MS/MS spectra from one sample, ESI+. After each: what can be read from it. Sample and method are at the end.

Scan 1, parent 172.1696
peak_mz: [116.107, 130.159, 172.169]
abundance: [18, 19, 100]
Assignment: Likely formula C10H21NO ([M+H]+, ion C10H22NO+). Likely class: Carboxylic acids and derivatives. (p = 0.99). Eluted at 504 s.
Fragment ions: 172.169: C10H22NO+ (precursor); 130.159: C8H20N+ (loss of C2H2O); 116.107: C6H14NO+ (loss of C4H8)
Structure candidates for C10H21NO [M+H]+, most likely first: N,N-Dibutylacetamide, CCCCN(CCCC)C(C)=O (0.39); something else (0.61)

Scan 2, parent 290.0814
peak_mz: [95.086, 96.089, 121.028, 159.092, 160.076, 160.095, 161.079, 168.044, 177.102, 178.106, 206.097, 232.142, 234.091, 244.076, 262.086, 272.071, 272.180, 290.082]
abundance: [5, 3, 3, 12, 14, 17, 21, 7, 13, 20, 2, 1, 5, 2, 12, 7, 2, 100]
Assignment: Tentative composition C18H12NO3+. This scan alone may not settle the call. Eluted at 476 s.

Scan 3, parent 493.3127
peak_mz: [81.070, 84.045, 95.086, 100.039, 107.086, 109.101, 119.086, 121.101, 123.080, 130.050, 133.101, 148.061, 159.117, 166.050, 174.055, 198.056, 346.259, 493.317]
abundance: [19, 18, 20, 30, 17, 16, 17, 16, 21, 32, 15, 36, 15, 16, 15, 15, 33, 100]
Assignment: Low-mass fragments fit 159.117 C12H15+, 148.061 C5H10NO4+, 133.101 C10H13+, 130.050 C5H8NO3+, 123.080 C8H11O+, 119.086 C9H11+, 109.101 C8H13+, 107.086 C8H11+, 100.039 C4H6NO2+, 95.086 C7H11+, 84.045 C4H6NO+, 81.070 C6H9+. Commonly read as 84.045 (glutamate or glutamine fragment), though other structures fit. Eluted at 481 s.

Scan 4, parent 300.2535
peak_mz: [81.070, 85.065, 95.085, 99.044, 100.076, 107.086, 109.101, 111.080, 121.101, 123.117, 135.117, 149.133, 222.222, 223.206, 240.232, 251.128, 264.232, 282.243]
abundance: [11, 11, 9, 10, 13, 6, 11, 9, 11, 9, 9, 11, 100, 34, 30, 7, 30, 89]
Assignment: A weak lead: Cer 17:1;O2, C17H33NO3, [M+H]+. (p = 0.56). Eluted at 463 s.
Fragment ions: 282.243: C17H32NO2+ (loss of H2O); 264.232: C17H30NO+ (loss of 2 H2O); 240.232: C15H30NO+ (loss of C2H4O2); 223.206: C15H27O+ (loss of C2H7NO2); 222.222: C15H28N+ (loss of C2H6O3); 149.133: C11H17+; 135.117: C10H15+; 123.117: C9H15+; 111.080: C7H11O+; 109.101: C8H13+; 107.086: C8H11+; 100.076: C5H10NO+; 99.044: C5H7O2+; 95.085: C7H11+; 85.065: C5H9O+; 81.070: C6H9+

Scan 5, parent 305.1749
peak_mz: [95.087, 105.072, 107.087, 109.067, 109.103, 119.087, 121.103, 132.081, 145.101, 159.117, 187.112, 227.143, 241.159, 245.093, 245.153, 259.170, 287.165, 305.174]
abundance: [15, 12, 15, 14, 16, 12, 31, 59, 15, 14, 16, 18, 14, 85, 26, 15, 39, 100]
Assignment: Ion formula C18H25O4+; adduct and structure open. This scan alone may not settle the call. Eluted at 474 s.

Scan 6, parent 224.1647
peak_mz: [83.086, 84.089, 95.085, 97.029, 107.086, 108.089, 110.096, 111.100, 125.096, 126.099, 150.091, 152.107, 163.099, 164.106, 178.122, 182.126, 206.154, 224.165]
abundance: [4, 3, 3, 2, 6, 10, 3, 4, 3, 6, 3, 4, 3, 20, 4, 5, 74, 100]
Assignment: Likely formula C13H21NO2 ([M+H]+, ion C13H22NO2+). (p = 0.87). Eluted at 496 s.
Fragment ions: 224.165: C13H22NO2+ (precursor); 206.154: C13H20NO+ (loss of H2O); 164.106: C10H14NO+ (loss of C3H8O); 152.107: C9H14NO+ (loss of C4H8O); 125.096: C8H13O+ (loss of C5H9NO); 110.096: C7H12N+; 107.086: C8H11+; 83.086: C6H11+
Structure candidates for C13H21NO2 [M+H]+, most likely first: CC(C)C=C1CC(C)(O)C2CCCN2C1=O (0.05); CC12CCC(C(=CNCCO)C1=O)C2(C)C (in silico) (0.05); something else (0.90)

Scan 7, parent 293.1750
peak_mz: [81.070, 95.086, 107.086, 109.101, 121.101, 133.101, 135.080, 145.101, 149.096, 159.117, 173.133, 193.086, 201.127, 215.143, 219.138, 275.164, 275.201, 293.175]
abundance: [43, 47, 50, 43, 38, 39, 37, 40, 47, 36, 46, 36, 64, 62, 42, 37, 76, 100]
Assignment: Ion formula C17H25O4+; adduct and structure open. (p = 0.99). Eluted at 484 s.
Fragment ions: 293.175: C17H25O4+ (precursor); 275.164: C17H23O3+ (loss of H2O); 219.138: C14H19O2+ (loss of C3H6O2); 215.143: C15H19O+ (loss of C2H6O3); 201.127: C14H17O+ (loss of C3H8O3); 193.086: C11H13O3+; 173.133: C13H17+; 159.117: C12H15+; 149.096: C10H13O+; 145.101: C11H13+; 135.080: C9H11O+; 133.101: C10H13+; 109.101: C8H13+; 107.086: C8H11+; 95.086: C7H11+; 81.070: C6H9+

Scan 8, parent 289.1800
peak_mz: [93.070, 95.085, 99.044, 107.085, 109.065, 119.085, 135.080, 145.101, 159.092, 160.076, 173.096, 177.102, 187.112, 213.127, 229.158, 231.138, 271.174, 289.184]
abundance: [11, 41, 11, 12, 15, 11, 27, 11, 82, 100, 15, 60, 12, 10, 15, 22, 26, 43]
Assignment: Ion formula C18H25O3+; adduct and structure open. This scan alone may not settle the call. Eluted at 509 s.

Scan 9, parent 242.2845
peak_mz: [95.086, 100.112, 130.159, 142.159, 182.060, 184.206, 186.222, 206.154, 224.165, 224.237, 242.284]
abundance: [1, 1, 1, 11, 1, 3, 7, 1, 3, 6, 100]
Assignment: Likely Tetrabutylammonium, CCCC[N+](CCCC)(CCCC)CCCC (C16H36N, [M]+). Likely class: Organonitrogen compounds. (p = 0.90). Eluted at 481 s.
Fragment ions: 242.284: C16H36N+ (precursor); 186.222: C12H28N+ (loss of C4H8); 184.206: C12H26N+ (loss of C4H10); 142.159: C9H20N+; 130.159: C8H20N+; 100.112: C6H14N+
Structure candidates for C16H36N [M]+, most likely first: Tetrabutylammonium, CCCC[N+](CCCC)(CCCC)CCCC (0.90); something else (0.10)

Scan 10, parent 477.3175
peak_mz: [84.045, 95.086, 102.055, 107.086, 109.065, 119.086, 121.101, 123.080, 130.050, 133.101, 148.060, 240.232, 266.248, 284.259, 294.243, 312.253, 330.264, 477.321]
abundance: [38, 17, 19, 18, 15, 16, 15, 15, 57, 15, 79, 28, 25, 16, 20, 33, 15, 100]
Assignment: Low-mass fragments fit 148.060 C5H10NO4+, 133.101 C10H13+, 130.050 C5H8NO3+, 123.080 C8H11O+, 119.086 C9H11+, 109.065 C7H9O+, 107.086 C8H11+, 102.055 C4H8NO2+, 95.086 C7H11+, 84.045 C4H6NO+. Commonly read as 84.045 (glutamate or glutamine fragment), though other structures fit. Eluted at 496 s.

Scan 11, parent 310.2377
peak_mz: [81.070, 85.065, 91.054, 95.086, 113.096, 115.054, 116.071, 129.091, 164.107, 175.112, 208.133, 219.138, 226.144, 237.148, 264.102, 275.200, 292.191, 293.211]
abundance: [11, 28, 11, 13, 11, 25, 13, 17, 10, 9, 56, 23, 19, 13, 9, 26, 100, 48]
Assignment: Ion formula C18H32NO3+; adduct and structure open. (p = 0.96). Eluted at 514 s.
Fragment ions: 293.211: C18H29O3+ (loss of NH3); 275.200: C18H27O2+ (loss of H2O + NH3); 237.148: C14H21O3+ (loss of C4H11N); 226.144: C12H20NO3+ (loss of C6H12); 208.133: C12H18NO2+; 164.107: C10H14NO+; 129.091: C7H13O2+; 115.054: C9H7+; 113.096: C7H13O+; 95.086: C7H11+; 91.054: C7H7+; 85.065: C5H9O+; 81.070: C6H9+

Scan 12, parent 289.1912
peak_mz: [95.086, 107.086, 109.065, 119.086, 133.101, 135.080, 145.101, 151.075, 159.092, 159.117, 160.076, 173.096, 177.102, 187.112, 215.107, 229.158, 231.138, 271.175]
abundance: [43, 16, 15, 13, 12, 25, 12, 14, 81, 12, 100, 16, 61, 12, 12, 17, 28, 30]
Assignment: Ranked ion formulas (unconfirmed): C17H25N2O2+ (94% of fragment height). The first would be C17H24N2O2 as [M+H]+. Assuming C17H25N2O2+: peaks explained: 231.138 C15H19O2+, 229.158 C16H21O+, 215.107 C14H15O2+, 187.112 C13H15O+, 177.102 C10H13N2O+, 173.096 C12H13O+, 160.076 C10H10NO+, 159.117 C12H15+, 159.092 C10H11N2+, 151.075 C9H11O2+, 145.101 C11H13+, 135.080 C9H11O+, 133.101 C10H13+, 119.086 C9H11+, 109.065 C7H9O+, 107.086 C8H11+, 95.086 C7H11+. Eluted at 510 s.

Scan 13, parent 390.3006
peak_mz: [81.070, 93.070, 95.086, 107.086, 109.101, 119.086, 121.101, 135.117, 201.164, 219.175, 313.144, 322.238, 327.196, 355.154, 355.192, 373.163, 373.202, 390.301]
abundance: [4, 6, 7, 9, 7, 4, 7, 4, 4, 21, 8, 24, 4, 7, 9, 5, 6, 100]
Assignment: Tentative composition C24H40NO3+. (p = 0.79). Eluted at 491 s.
Fragment ions: 390.301: C24H40NO3+ (precursor); 322.238: C19H32NO3+ (loss of C5H8); 219.175: C15H23O+; 201.164: C15H21+; 135.117: C10H15+; 119.086: C9H11+; 109.101: C8H13+; 107.086: C8H11+; 95.086: C7H11+; 93.070: C7H9+; 81.070: C6H9+

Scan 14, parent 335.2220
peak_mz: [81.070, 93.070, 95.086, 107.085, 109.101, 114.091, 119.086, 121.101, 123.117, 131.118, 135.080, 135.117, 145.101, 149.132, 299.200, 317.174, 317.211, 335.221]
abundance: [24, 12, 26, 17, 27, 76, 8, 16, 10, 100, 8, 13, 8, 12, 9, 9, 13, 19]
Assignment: Ion formula C20H31O4+; adduct and structure open. Eluted at 502 s.

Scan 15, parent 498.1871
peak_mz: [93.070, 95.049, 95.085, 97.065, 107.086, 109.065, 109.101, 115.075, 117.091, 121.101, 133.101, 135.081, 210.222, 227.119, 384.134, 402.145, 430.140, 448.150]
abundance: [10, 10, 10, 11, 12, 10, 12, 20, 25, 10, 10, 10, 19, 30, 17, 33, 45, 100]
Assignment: Likely formula C25H27N3O8 ([M+H]+, ion C25H28N3O8+). This scan alone may not settle the call. (p = 0.82). Eluted at 477 s.
Fragment ions: 448.150: C24H22N3O6+ (loss of CH6O2); 430.140: C24H20N3O5+ (loss of CH8O3); 402.145: C23H20N3O4+ (loss of C2H8O4); 384.134: C23H18N3O3+; 135.081: C9H11O+; 133.101: C10H13+; 117.091: C6H13O2+; 115.075: C6H11O2+; 109.101: C8H13+; 109.065: C7H9O+; 107.086: C8H11+; 97.065: C6H9O+; 95.085: C7H11+; 95.049: C6H7O+; 93.070: C7H9+

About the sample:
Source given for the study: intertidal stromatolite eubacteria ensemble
Mass spectrometer: Q Exactive
Sample: material: pool water (dissolved organic matter); method: C18 reverse phase, positive ESI, Q Exactive; setting: stromatolite barrage pool; site: S10
Title: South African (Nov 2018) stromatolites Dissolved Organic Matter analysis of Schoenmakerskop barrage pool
